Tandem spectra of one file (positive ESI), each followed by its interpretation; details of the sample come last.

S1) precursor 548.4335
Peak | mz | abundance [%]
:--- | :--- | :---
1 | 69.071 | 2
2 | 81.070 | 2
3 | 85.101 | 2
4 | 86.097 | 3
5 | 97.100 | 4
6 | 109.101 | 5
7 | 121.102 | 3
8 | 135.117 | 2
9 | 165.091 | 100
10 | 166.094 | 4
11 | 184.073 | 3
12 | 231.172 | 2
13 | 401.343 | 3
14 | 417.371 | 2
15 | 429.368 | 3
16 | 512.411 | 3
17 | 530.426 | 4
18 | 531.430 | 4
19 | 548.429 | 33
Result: Candidate ion formulas, none certain: C30H62NO5S+, score 0.53. If right, neutral C30H61NO5S, [M+H]+. Assuming C30H62NO5S+: assigned ions: 165.091 C10H13O2+, 109.101 C8H13+, 97.100 C7H13+. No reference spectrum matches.

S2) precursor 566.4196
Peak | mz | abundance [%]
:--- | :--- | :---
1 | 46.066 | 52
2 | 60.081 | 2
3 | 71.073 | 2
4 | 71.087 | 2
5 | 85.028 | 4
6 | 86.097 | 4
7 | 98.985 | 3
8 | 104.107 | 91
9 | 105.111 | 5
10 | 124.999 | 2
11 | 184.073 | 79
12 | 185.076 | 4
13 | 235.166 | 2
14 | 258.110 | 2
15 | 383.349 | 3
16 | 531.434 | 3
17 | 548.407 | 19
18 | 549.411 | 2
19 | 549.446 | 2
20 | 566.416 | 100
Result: Probably LPC 21:0, C29H60NO7P, as [M+H]+. Estimated probability 0.79.
Assigned peaks: 566.416: precursor; 548.407: C29H59NO6P+; 184.073: C5H15NO4P+; 104.107: C5H14NO+; 85.028: C4H5O2+; 46.066: C2H8N+

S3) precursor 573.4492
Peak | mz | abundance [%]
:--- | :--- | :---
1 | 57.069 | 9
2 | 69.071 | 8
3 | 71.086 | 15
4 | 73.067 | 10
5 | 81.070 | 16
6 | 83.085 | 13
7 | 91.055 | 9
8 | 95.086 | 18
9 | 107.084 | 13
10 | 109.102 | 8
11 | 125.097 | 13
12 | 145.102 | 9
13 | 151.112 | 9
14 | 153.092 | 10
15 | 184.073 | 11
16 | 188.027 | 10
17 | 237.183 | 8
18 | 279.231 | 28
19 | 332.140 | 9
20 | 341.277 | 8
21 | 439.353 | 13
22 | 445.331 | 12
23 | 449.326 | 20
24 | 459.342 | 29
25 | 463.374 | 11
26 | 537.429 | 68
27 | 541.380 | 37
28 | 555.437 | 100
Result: Tentative composition C34H62NaO5+. The call may need more than this one scan. Estimated probability 0.72.
Assigned peaks: 555.437: C34H60NaO4+; 463.374: C27H52NaO4+; 459.342: C27H48NaO4+; 439.353: C28H48NaO2+; 279.231: C18H31O2+; 237.183: C13H26NaO2+; 184.073: C9H12O4+•; 153.092: C9H13O2+; 151.112: C10H15O+; 145.102: C11H13+; 109.102: C8H13+; 107.084: C8H11+; 95.086: C7H11+; 91.055: C7H7+; 83.085: C6H11+; 81.070: C6H9+; 71.086: C5H11+; 57.069: C4H9+

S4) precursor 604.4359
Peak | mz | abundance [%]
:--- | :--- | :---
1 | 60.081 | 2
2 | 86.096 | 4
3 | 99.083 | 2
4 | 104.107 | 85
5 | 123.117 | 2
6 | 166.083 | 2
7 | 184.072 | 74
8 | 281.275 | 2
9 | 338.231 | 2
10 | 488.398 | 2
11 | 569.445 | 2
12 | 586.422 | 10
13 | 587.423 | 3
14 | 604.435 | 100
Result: Tentatively the lipid LPC 24:2 (C32H62NO7P, [M+H]+). Estimated probability 0.61.
Assigned peaks: 604.435: precursor; 586.422: C32H61NO6P+; 184.072: C5H15NO4P+; 104.107: C5H14NO+; 86.096: C5H12N+

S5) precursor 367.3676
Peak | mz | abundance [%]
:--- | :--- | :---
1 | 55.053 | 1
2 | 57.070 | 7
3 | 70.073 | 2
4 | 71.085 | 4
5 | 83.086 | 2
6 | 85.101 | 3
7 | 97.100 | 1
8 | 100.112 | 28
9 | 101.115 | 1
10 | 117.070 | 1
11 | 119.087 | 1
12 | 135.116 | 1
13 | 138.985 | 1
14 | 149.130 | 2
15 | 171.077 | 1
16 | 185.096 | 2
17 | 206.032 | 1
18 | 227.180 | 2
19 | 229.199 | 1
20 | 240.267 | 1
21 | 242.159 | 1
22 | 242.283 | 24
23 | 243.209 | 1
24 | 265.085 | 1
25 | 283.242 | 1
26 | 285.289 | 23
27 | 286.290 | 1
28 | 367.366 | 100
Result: [M+H]+ of C23H46N2O; a weak lead is 1-cyclohexyl-3-hexadecylurea, CCCCCCCCCCCCCCCCNC(=O)NC1CCCCC1 or something close to it. Class: Organic carbonic acids and derivatives. Estimated probability 0.64.
Ranked candidates for C23H46N2O [M+H]+: 1-cyclohexyl-3-hexadecylurea, CCCCCCCCCCCCCCCCNC(=O)NC1CCCCC1 64%; none of these 36%
Assigned peaks: 367.366: precursor; 285.289: C17H37N2O+; 242.283: C16H36N+; 100.112: C6H14N+; 85.101: C6H13+; 83.086: C6H11+; 71.085: C5H11+; 57.070: C4H9+; 55.053: C4H7+

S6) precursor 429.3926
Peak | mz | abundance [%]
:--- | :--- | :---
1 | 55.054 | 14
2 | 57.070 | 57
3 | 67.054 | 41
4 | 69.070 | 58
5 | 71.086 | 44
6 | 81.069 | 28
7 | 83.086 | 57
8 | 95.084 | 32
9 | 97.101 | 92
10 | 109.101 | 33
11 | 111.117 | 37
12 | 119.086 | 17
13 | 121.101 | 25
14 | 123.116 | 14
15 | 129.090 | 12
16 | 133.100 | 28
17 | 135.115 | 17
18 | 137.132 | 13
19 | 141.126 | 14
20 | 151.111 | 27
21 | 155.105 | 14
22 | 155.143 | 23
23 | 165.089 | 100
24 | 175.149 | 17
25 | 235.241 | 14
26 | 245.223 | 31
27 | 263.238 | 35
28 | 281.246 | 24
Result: Tentative composition C26H53O4+. Another ion of the same compound would help confirm this. Estimated probability 0.67.
Assigned peaks: 235.241: C17H31+; 155.143: C10H19O+; 151.111: C10H15O+; 137.132: C10H17+; 133.100: C10H13+; 123.116: C9H15+; 121.101: C9H13+; 119.086: C9H11+; 111.117: C8H15+; 109.101: C8H13+; 97.101: C7H13+; 83.086: C6H11+; 81.069: C6H9+; 71.086: C5H11+; 69.070: C5H9+; 67.054: C5H7+; 57.070: C4H9+; 55.054: C4H7+

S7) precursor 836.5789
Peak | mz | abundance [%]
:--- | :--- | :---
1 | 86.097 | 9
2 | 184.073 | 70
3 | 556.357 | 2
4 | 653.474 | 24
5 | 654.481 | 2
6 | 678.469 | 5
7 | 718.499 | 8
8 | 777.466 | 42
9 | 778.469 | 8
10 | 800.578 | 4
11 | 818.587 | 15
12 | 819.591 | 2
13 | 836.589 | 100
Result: Tentative composition C47H83NO9P+.
Assigned peaks: 718.499: C38H73NO9P+; 678.469: C35H69NO9P+; 184.073: C5H15NO4P+; 86.097: C5H12N+

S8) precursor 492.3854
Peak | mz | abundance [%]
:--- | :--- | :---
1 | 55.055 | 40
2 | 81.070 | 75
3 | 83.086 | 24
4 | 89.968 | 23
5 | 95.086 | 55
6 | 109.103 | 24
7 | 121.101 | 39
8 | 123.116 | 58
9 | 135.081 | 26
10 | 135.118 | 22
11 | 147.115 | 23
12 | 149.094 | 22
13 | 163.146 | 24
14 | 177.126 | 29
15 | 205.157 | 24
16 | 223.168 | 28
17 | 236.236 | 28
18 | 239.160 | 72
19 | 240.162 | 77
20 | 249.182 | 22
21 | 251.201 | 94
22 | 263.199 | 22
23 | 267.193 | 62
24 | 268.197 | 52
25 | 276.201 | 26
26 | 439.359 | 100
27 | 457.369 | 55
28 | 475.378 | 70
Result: By mass alone: 123.116 C9H15+, 121.101 C9H13+, 81.070 C6H9+, 55.055 C4H7+. No formula scored well. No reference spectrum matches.

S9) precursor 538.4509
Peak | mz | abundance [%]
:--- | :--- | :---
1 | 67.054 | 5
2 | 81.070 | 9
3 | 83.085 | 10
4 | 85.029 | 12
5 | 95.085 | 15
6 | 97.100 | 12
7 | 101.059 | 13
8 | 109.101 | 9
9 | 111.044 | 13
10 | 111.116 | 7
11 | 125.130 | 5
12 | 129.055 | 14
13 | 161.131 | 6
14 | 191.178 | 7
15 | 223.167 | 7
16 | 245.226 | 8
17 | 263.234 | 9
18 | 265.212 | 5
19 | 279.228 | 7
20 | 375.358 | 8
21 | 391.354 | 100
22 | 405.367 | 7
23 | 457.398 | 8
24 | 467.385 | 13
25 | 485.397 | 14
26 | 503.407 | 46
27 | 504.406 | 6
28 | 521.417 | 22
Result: By mass alone: 129.055 C6H9O3+, 111.116 C8H15+, 111.044 C6H7O2+, 109.101 C8H13+, 101.059 C5H9O2+, 97.100 C7H13+, 95.085 C7H11+, 85.029 C4H5O2+, 83.085 C6H11+, 81.070 C6H9+, 67.054 C5H7+. No formula scored well. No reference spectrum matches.

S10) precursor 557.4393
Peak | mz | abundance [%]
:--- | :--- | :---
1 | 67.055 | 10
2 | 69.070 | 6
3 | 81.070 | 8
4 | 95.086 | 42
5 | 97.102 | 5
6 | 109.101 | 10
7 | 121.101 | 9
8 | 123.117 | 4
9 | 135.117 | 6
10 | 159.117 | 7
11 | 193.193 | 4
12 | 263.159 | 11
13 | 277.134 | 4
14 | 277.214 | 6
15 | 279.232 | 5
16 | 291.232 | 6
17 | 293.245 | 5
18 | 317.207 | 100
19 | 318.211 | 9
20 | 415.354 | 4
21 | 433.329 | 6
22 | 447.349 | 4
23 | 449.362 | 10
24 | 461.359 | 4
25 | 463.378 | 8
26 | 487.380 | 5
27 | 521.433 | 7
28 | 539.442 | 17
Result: By mass alone: 159.117 C12H15+, 135.117 C10H15+, 121.101 C9H13+, 109.101 C8H13+, 95.086 C7H11+, 81.070 C6H9+, 69.070 C5H9+, 67.055 C5H7+. No formula scored well. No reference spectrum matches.

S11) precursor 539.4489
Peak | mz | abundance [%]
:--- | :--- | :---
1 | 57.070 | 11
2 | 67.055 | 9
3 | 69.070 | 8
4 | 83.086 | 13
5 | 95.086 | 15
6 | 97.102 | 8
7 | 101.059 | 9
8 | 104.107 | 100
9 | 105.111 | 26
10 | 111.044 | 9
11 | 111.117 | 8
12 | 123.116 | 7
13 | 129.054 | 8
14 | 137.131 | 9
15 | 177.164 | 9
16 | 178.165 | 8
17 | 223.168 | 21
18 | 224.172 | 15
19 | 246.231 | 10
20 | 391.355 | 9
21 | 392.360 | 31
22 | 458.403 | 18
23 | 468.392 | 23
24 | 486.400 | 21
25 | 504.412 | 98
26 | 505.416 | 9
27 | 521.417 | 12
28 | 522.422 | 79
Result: Mass differences fit NH3 to 522.422, H2O + NH3 to 504.412. By mass alone: 129.054 C6H9O3+, 123.116 C9H15+, 111.117 C8H15+, 111.044 C6H7O2+, 104.107 C5H14NO+, 101.059 C5H9O2+, 95.086 C7H11+, 69.070 C5H9+, 57.070 C4H9+. No formula scored well. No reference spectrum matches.

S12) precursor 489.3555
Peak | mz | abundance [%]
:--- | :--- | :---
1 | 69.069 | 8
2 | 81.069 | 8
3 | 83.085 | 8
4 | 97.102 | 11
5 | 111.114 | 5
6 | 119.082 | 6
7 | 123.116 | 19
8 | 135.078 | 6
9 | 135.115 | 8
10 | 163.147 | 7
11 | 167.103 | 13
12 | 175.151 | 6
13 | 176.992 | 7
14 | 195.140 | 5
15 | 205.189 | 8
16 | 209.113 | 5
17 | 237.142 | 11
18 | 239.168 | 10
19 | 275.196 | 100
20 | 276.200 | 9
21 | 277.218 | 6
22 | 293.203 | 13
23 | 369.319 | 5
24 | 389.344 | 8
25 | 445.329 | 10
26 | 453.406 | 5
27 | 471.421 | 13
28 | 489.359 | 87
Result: By mass alone: 83.085 C6H11+, 81.069 C6H9+, 69.069 C5H9+. No formula scored well. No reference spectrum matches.

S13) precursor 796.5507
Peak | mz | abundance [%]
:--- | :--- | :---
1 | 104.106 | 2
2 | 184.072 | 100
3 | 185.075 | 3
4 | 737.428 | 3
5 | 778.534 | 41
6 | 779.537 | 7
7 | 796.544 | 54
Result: Probably PC 36:5;O, C44H78NO9P, as [M+H]+. Estimated probability 0.89.
Assigned peaks: 796.544: precursor; 778.534: C44H77NO8P+; 184.072: C5H15NO4P+

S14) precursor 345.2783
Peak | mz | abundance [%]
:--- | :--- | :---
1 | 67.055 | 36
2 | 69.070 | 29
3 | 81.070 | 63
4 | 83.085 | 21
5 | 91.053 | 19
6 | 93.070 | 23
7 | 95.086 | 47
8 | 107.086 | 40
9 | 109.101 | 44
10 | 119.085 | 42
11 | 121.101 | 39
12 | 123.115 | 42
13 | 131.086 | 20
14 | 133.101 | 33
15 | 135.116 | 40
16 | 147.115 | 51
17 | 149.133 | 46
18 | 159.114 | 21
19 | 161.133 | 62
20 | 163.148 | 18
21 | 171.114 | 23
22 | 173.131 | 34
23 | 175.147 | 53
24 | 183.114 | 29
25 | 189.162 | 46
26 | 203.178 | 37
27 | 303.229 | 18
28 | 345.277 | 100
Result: Probably FA 22:5 methyl ester, C23H36O2, as [M+H]+. Estimated probability 0.76.
Assigned peaks: 345.277: precursor; 203.178: C15H23+; 175.147: C13H19+; 163.148: C12H19+; 135.116: C10H15+; 133.101: C10H13+; 121.101: C9H13+; 119.085: C9H11+; 109.101: C8H13+; 107.086: C8H11+; 95.086: C7H11+; 93.070: C7H9+; 83.085: C6H11+; 81.070: C6H9+; 69.070: C5H9+; 67.055: C5H7+

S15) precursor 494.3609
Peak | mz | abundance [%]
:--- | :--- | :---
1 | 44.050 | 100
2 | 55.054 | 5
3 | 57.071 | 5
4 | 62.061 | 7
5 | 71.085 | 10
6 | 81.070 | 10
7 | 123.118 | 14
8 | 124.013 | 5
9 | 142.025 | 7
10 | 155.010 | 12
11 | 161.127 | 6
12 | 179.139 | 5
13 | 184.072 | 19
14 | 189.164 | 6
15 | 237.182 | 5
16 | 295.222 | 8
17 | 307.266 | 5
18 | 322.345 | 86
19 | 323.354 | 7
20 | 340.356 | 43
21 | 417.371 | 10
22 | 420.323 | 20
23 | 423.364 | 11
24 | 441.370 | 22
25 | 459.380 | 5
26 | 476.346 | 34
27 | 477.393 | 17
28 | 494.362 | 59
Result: Tentative composition C25H53NO6P+. Estimated probability 0.71.
Assigned peaks: 494.362: precursor; 420.323: C22H47NO4P+; 340.356: C22H46NO+; 322.345: C22H44N+; 189.164: C14H21+; 184.072: C5H15NO4P+; 155.010: C3H8O5P+; 81.070: C6H9+; 71.085: C5H11+; 62.061: C2H8NO+; 55.054: C4H7+

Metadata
Sample origin: Homo sapiens
Mass spectrometer: 6545 Q-TOF LC/MS
Project: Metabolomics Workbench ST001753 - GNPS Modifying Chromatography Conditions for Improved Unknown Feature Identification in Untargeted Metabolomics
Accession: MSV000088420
